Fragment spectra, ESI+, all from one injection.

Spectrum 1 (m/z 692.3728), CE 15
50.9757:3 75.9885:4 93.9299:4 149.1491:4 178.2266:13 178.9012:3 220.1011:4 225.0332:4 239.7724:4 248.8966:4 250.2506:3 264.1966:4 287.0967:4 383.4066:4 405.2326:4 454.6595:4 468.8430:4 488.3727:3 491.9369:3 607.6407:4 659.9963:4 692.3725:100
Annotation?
Ion formula C31H50N9O9+; adduct and structure open. This scan alone may not settle the call.

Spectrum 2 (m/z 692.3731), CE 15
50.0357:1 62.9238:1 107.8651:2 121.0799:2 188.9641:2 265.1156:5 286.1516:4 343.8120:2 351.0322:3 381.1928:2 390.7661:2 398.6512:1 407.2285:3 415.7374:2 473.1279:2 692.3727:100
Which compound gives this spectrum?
Ion formula C31H50N9O9+; adduct and structure open. This scan alone may not settle the call.

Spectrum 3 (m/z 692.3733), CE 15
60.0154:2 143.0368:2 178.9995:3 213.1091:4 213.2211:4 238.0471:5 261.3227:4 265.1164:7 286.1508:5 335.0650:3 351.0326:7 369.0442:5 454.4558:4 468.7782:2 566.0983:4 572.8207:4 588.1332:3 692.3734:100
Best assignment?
Ion C31H50N9O9+, likely [M+H]+ of C31H49N9O9; structure open. This scan alone may not settle the call.
Peak formulas, by exact mass: 143.0368 C9H5NO+•; 213.2211 C14H29O+; 265.1164 C9H13N8O2+; 351.0326 C11H7N6O8+; 369.0442 C11H9N6O9+; 692.3734 C31H50N9O9+ (precursor)

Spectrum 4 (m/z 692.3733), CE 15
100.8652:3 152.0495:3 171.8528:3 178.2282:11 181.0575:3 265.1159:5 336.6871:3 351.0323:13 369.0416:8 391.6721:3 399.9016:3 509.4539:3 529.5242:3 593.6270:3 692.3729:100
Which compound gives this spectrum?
Ion formula C31H50N9O9+; adduct and structure open. This scan alone may not settle the call.

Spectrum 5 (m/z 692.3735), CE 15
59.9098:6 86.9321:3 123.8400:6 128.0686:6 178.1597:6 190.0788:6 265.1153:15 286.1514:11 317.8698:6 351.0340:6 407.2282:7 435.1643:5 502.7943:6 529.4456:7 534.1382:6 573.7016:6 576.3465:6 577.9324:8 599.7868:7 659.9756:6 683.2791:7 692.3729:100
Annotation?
Ion formula C31H50N9O9+; adduct and structure open. This scan alone may not settle the call.

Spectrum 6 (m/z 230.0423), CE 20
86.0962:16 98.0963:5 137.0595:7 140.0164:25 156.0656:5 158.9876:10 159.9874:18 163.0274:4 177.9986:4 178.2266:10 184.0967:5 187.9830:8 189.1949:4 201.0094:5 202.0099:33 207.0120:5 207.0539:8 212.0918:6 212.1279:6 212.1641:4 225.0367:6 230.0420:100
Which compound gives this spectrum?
Losses from the precursor: C2H4 to 202.0099.

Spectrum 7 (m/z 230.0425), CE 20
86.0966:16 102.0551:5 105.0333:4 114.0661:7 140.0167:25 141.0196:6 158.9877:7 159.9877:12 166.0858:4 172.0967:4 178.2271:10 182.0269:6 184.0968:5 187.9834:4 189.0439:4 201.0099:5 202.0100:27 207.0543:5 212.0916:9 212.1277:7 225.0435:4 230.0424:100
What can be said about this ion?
Fragments with one fitting formula: 114.0661 C4H8N3O+, 105.0333 C7H5O+, 102.0551 C4H8NO2+.

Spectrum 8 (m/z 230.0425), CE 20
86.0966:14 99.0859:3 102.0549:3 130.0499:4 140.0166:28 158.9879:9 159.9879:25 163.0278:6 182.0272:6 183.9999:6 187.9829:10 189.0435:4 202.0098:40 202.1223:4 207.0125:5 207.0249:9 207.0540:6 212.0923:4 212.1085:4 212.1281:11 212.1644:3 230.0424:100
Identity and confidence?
Losses from the precursor: C2H6O to 183.9999. Fragments with one fitting formula: 130.0499 C5H8NO3+, 102.0549 C4H8NO2+.

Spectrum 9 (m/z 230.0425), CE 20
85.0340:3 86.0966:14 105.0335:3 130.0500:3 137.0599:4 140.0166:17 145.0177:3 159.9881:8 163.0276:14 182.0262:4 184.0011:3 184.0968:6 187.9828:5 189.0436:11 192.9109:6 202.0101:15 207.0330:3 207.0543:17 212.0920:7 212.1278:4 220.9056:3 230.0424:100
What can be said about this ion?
Losses from the precursor: C2H4 to 202.0101, C2H6O to 184.0011. Fragments with one fitting formula: 137.0599 C8H9O2+, 130.0500 C5H8NO3+.

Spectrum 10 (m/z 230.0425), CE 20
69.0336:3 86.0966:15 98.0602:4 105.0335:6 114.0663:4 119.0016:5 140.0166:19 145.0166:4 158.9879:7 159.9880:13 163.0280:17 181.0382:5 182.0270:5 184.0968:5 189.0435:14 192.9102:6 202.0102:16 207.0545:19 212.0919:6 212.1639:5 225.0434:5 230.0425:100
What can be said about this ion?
Losses from the precursor: C2H4 to 202.0102. Fragments with one fitting formula: 114.0663 C4H8N3O+, 69.0336 C4H5O+.

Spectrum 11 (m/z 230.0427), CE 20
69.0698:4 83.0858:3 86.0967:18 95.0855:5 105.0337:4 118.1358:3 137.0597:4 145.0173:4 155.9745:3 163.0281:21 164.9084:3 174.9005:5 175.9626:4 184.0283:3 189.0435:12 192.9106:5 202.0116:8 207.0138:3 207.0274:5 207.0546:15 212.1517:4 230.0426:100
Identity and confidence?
Losses from the precursor: C2H4 to 202.0116.

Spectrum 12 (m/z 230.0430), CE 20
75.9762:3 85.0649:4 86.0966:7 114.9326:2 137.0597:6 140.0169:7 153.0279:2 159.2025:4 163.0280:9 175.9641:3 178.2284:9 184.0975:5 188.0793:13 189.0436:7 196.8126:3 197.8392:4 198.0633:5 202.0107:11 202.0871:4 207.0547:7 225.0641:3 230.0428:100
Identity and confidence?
Losses from the precursor: C2H4 to 202.0107.

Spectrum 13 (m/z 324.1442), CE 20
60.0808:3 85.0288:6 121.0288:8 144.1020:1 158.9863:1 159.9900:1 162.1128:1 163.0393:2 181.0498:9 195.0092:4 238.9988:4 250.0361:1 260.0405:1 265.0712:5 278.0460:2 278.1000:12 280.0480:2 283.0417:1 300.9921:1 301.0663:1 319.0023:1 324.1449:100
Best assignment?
Ion C16H22NO6+, likely [M+H]+ of C16H21NO6; structure open.
Peak formulas, by exact mass: 60.0808 C3H10N+; 85.0288 C4H5O2+; 121.0288 C7H5O2+; 144.1020 C7H14NO2+; 162.1128 C7H16NO3+; 163.0393 C9H7O3+; 181.0498 C9H9O4+; 265.0712 C13H13O6+ (C3H9N lost); 324.1449 C16H22NO6+ (precursor)

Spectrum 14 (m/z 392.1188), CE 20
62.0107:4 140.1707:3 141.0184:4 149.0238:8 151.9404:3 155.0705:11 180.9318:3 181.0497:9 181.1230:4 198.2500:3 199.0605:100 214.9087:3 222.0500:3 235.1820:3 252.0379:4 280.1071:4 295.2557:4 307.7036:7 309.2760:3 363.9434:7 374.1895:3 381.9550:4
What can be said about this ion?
Ion formula probably C15H22NO11+.
Peak formulas, by exact mass: 149.0238 C8H5O3+; 155.0705 C8H11O3+; 181.0497 C9H9O4+; 199.0605 C9H11O5+

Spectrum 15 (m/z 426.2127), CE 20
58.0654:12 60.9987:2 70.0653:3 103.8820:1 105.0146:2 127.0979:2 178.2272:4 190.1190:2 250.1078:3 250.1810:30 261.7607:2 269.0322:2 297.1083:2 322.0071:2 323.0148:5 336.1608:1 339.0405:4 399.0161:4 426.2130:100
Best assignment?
Ion formula probably C21H32NO8+.
Structure candidates for C21H31NO8 [M+H]+, most likely first: O-Desmethyltramadol glucuronide, CN(C)CC1CCCCC1(O)c1cccc(OC2OC(C(=O)O)C(O)C(O)C2O)c1: 0.38; not listed: 0.62
Peak formulas, by exact mass: 58.0654 C3H8N+; 70.0653 C4H8N+; 250.1078 C13H16NO4+; 250.1810 C15H24NO2+; 336.1608 C21H22NO3+ (H10O5 lost); 426.2130 C21H32NO8+ (precursor)

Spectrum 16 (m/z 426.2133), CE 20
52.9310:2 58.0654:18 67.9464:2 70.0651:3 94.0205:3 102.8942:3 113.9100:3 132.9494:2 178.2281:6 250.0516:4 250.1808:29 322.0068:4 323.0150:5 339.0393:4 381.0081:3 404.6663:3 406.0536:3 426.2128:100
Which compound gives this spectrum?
Ion formula probably C21H32NO8+. This scan alone may not settle the call.
Structure candidates for C21H31NO8 [M+H]+, most likely first: O-Desmethyltramadol glucuronide, CN(C)CC1CCCCC1(O)c1cccc(OC2OC(C(=O)O)C(O)C(O)C2O)c1: 0.33; not listed: 0.67
Peak formulas, by exact mass: 58.0654 C3H8N+; 70.0651 C4H8N+; 250.1808 C15H24NO2+; 426.2128 C21H32NO8+ (precursor)

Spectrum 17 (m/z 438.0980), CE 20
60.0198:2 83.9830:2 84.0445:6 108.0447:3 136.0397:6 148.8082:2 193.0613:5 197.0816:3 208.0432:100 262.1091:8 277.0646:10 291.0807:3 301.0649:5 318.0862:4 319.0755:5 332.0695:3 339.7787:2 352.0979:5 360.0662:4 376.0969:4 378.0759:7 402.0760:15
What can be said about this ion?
Losses from the precursor: 2 H2O to 402.0760. Fragments with one fitting formula: 84.0445 C4H6NO+.

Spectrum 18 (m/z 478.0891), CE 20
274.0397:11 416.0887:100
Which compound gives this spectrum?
Tentative formulas, best first: C26H17NNaO7+ 0.12.

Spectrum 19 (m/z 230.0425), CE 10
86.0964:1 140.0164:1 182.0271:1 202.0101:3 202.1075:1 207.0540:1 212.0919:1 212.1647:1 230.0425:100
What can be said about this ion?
Losses from the precursor: C2H4 to 202.0101.

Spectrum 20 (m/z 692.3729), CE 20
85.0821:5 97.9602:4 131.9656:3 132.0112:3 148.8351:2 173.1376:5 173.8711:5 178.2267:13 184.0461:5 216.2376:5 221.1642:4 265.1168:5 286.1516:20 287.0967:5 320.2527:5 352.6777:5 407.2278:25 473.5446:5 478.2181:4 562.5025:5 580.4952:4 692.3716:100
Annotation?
Ion C31H50N9O9+, likely [M+H]+ of C31H49N9O9; structure open. This scan alone may not settle the call.
Peak formulas, by exact mass: 221.1642 C11H19N5+•; 265.1168 C9H13N8O2+; 286.1516 C11H20N5O4+; 320.2527 C11H30N9O2+; 407.2278 C19H35O9+; 692.3716 C31H50N9O9+ (precursor)

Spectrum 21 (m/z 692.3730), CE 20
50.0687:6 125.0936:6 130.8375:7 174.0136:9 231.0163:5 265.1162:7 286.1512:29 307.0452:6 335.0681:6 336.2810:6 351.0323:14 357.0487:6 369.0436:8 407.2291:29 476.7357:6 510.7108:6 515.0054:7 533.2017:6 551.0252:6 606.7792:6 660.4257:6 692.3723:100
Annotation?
Ion C31H50N9O9+, likely [M+H]+ of C31H49N9O9; structure open. This scan alone may not settle the call.
Peak formulas, by exact mass: 265.1162 C9H13N8O2+; 286.1512 C11H20N5O4+; 307.0452 C14H11O8+; 351.0323 C11H7N6O8+; 369.0436 C11H9N6O9+; 692.3723 C31H50N9O9+ (precursor)

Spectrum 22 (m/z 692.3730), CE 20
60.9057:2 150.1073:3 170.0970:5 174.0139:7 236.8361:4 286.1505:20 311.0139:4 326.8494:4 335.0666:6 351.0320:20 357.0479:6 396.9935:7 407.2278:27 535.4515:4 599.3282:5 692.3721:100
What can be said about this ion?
Ion C31H50N9O9+, likely [M+H]+ of C31H49N9O9; structure open. This scan alone may not settle the call.
Peak formulas, by exact mass: 170.0970 C12H12N+; 311.0139 C9H5N5O8+•; 335.0666 C18H11N2O5+; 351.0320 C11H7N6O8+; 407.2278 C19H35O9+; 599.3282 C26H45N7O9+•; 692.3721 C31H50N9O9+ (precursor)

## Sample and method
Study organism: Homo sapiens
Data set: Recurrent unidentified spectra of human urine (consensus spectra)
